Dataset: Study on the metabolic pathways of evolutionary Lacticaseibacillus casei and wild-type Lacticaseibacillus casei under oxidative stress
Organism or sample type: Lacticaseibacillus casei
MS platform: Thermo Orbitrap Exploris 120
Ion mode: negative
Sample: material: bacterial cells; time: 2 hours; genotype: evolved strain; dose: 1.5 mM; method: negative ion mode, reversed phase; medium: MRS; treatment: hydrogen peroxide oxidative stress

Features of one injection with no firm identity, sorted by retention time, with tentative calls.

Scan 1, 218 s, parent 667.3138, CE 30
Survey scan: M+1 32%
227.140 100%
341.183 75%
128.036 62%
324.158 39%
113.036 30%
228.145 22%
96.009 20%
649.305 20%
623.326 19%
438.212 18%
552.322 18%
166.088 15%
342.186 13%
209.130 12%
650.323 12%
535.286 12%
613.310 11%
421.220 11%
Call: By mass alone: 128.036 C5H6NO3-, 113.036 C4H5N2O2-, 96.009 C4H2NO2-.

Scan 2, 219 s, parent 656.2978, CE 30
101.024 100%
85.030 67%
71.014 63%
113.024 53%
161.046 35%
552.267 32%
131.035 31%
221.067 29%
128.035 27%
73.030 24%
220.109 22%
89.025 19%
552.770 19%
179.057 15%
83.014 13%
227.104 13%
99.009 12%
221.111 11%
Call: By mass alone: 161.046 C6H9O5-, 131.035 C5H7O4-, 128.035 C5H6NO3-, 113.024 C5H5O3-, 101.024 C4H5O3-, 99.009 C4H3O3-, 89.025 C3H5O3-, 85.030 C4H5O2-, 83.014 C4H3O2-, 73.030 C3H5O2-, 71.014 C3H3O2-.

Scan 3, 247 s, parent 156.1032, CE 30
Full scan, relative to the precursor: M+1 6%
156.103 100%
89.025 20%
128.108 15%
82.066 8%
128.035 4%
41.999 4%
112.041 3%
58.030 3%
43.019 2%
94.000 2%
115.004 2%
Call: Composition C8H14NO2-; not identified further.
Fragment ions: 156.103 C8H14NO2- (precursor); 128.108 C7H14NO- loss of CO; 112.041 C5H6NO2- loss of C3H8; 82.066 C5H8N- loss of C3H6O2; 58.030 C2H4NO- loss of C6H10O; 43.019 C2H3O-; 41.999 CNO-

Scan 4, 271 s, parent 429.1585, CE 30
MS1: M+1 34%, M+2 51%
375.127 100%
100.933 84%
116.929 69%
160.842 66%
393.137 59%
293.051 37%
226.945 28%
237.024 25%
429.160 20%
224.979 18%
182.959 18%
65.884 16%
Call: Neutral losses: 2 H2O to 393.137, 3 H2O to 375.127.

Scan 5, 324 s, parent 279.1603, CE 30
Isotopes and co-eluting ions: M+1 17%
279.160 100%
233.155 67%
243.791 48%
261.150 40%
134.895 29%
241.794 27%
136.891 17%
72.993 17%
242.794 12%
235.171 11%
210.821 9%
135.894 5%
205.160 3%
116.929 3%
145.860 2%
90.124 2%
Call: Composition C16H23O4-; not identified further.

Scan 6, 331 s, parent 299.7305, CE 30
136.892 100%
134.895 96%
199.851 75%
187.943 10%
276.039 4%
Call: Likely inorganic or metal-containing ion.

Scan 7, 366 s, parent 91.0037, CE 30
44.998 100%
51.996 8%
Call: Composition C2H3O4-; not identified further. A better scan would help confirm this.
Fragment ions: 44.998 CHO2- loss of CH2O2

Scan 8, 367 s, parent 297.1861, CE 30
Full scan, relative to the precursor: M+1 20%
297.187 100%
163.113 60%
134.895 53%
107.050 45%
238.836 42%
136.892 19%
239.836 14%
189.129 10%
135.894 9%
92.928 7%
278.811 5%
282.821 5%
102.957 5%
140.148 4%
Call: C20H25O2-; most likely C20H26O2 as [M-H]-. No structure assigned.

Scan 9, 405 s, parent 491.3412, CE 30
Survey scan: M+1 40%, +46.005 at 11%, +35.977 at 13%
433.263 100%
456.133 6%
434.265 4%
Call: Formula candidates: C26H51O6S- (56% of fragment height).

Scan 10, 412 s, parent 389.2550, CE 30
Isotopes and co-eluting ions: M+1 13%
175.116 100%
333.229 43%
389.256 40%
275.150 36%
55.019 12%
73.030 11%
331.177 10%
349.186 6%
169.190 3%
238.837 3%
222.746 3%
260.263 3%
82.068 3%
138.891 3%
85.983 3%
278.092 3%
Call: By mass alone: 73.030 C3H5O2-, 55.019 C3H3O-. Formula candidates: C21H41O2S2- (70% of fragment height).
